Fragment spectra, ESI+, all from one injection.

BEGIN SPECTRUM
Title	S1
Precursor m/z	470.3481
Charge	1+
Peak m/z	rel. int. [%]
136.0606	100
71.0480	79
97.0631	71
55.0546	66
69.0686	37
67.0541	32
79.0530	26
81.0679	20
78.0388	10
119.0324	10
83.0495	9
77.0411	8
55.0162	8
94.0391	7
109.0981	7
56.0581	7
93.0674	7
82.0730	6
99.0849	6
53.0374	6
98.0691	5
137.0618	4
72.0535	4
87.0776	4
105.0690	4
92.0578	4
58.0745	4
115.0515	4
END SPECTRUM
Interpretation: Ion formula probably C26H48NO6+. This ion alone may not settle the call. (p = 0.64). Observed at 2.4 min.
Peak assignments: m/z 136.0606 C4H10NO4+ | m/z 119.0324 C4H7O4+ | m/z 105.0690 C8H9+ | m/z 97.0631 C6H9O+ | m/z 83.0495 C5H7O+ | m/z 79.0530 C6H7+ | m/z 71.0480 C4H7O+ | m/z 69.0686 C5H9+ | m/z 67.0541 C5H7+ | m/z 55.0546 C4H7+ | m/z 55.0162 C3H3O+ | m/z 53.0374 C4H5+

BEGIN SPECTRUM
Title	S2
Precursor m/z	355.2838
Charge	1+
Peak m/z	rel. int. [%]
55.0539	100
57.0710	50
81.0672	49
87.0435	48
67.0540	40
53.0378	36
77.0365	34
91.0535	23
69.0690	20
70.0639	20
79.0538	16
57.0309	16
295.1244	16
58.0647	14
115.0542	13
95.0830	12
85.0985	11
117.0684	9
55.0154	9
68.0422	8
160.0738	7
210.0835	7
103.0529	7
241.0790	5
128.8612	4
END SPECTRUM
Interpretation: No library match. Formula: undetermined. By mass alone: 115.0542 C9H7+, 87.0435 C4H7O2+, 70.0639 C4H8N+, 69.0690 C5H9+, 58.0647 C3H8N+, 57.0710 C4H9+, 55.0539 C4H7+. Possible markers: 70.0639 (proline immonium). Observed at 2.5 min.

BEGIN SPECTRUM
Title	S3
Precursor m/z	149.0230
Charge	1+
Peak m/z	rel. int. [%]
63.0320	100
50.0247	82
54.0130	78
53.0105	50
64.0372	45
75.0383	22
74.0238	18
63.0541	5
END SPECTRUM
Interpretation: Ion formula probably C8H5O3+. This scan alone may not settle the call. Much of the strong signal is not assigned to this ion. Observed at 2.5 min.

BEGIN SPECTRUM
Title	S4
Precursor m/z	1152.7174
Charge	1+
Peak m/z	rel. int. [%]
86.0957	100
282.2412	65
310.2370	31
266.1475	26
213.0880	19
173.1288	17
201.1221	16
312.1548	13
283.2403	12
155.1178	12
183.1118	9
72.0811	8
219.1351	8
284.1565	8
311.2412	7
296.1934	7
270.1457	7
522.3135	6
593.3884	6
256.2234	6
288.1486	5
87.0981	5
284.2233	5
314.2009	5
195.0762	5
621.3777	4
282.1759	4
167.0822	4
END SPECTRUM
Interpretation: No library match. Formula: undetermined. By mass alone: 86.0957 C5H12N+, 72.0811 C4H10N+. Possible markers: 86.0957 (leucine or isoleucine immonium). Observed at 2.6 min.

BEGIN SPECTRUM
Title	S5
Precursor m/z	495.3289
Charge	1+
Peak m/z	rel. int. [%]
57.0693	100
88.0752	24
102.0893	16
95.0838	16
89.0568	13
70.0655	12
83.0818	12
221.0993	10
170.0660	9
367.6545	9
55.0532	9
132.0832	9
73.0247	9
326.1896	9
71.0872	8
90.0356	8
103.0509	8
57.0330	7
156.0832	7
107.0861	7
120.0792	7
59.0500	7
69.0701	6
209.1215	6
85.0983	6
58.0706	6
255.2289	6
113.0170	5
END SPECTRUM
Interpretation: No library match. Formula: undetermined. By mass alone: 107.0861 C8H11+, 88.0752 C4H10NO+, 70.0655 C4H8N+, 69.0701 C5H9+, 59.0500 C3H7O+, 57.0693 C4H9+, 57.0330 C3H5O+, 55.0532 C4H7+. Observed at 2.8 min.

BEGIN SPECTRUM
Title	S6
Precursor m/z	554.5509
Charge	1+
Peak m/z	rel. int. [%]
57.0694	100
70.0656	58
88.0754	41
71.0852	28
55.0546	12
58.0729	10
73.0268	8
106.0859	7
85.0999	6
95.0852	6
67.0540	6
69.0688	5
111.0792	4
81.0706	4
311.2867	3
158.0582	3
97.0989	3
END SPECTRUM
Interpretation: Ion formula probably C35H72NO3+. (p = 0.88). Observed at 2.9 min.
Peak assignments: m/z 95.0852 C7H11+ | m/z 85.0999 C6H13+ | m/z 73.0268 C3H5O2+ | m/z 71.0852 C5H11+ | m/z 69.0688 C5H9+ | m/z 67.0540 C5H7+ | m/z 57.0694 C4H9+ | m/z 55.0546 C4H7+

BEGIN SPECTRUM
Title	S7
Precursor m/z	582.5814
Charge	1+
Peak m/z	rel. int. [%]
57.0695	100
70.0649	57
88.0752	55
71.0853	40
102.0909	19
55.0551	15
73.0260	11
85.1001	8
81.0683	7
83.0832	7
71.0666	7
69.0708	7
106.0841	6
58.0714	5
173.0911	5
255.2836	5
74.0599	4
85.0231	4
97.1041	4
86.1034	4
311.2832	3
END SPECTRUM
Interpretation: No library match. Ranked ion formulas (unconfirmed): C37H76NO3+ (68% of fragment height). The first would be C37H75NO3 as [M+H]+. Assuming C37H76NO3+: main product ions: 102.0909 C5H12NO+, 88.0752 C4H10NO+, 85.1001 C6H13+, 81.0683 C6H9+, 74.0599 C3H8NO+, 71.0853 C5H11+, 70.0649 C4H8N+, 69.0708 C5H9+, 57.0695 C4H9+, 55.0551 C4H7+. Observed at 2.9 min.

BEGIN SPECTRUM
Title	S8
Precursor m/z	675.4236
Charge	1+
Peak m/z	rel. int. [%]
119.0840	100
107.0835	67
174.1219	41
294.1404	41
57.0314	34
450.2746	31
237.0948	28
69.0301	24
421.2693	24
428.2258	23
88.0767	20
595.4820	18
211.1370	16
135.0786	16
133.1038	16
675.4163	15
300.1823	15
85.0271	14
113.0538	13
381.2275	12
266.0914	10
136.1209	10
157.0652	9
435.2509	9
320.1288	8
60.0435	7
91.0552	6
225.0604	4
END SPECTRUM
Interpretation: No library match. Formula: undetermined. By mass alone: 88.0767 C4H10NO+, 60.0435 C2H6NO+. Observed at 3.1 min.

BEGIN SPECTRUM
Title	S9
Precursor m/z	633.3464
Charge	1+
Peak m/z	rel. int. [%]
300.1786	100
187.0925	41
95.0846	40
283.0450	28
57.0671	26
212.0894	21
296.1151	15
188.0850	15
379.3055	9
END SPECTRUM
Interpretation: Composition C40H51NaO3P+; not identified further. This ion alone may not settle the call. Observed at 3.2 min.

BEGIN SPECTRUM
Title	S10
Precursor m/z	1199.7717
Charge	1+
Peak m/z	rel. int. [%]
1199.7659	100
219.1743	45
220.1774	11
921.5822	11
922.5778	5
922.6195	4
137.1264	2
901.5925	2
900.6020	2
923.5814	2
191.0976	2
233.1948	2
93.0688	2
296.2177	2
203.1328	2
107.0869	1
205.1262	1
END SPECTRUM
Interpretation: Likely Antioxidant 1010, CC(C)(C)c1cc(CCC(=O)OCC(COC(=O)CCc2cc(C(C)(C)C)c(O)c(C(C)(C)C)c2)(COC(=O)CCc2cc(C(C)(C)C)c(O)c(C(C)(C)C)c2)COC(=O)CCc2cc(C(C)(C)C)c(O)c(C(C)(C)C)c2)cc(C(C)(C)C)c1O (C73H108O12, [M+Na]+). (p = 0.89). Observed at 3.4 min.
Peak assignments: m/z 1199.7659 precursor | m/z 219.1743 C15H23O+ (*Cc1cc(C(C)(C)C)c(O)c(C(C)(C)C)c1)
Candidates for C73H108O12 [M+Na]+, with the chance of each: Antioxidant 1010, CC(C)(C)c1cc(CCC(=O)OCC(COC(=O)CCc2cc(C(C)(C)C)c(O)c(C(C)(C)C)c2)(COC(=O)CCc2cc(C(C)(C)C)c(O)c(C(C)(C)C)c2)COC(=O)CCc2cc(C(C)(C)C)c(O)c(C(C)(C)C)c2)cc(C(C)(C)C)c1O, p=89% | something else, p=11%

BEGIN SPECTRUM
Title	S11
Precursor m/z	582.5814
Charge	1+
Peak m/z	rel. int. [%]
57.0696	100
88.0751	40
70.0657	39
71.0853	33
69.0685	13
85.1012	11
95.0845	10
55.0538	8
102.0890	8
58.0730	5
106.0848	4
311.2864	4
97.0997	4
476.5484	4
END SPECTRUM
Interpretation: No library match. Ranked ion formulas (unconfirmed): C37H76NO3+ (79% of fragment height). The first would be C37H75NO3 as [M+H]+. Assuming C37H76NO3+: peaks explained: 106.0848 C4H12NO2+, 95.0845 C7H11+, 88.0751 C4H10NO+, 85.1012 C6H13+, 71.0853 C5H11+, 70.0657 C4H8N+, 69.0685 C5H9+, 57.0696 C4H9+, 55.0538 C4H7+. Observed at 3.4 min.

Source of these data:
Organism: Antarctic bacteria
MS platform: Agilent QTOF
Medium: IMA
Data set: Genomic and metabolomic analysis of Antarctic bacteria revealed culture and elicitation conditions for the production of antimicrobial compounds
